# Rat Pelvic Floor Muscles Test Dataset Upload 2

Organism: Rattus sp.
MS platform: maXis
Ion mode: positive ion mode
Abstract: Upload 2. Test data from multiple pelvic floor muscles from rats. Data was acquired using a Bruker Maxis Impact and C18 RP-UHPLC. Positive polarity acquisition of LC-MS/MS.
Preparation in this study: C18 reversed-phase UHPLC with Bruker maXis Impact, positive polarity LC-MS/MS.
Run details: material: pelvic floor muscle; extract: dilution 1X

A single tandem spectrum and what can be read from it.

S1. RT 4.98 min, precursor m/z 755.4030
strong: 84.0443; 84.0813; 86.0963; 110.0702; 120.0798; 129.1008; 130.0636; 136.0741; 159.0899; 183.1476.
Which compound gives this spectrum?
Low-mass fragments fit 86.0963 C5H12N+, 84.0813 C5H10N+, 84.0443 C4H6NO+.
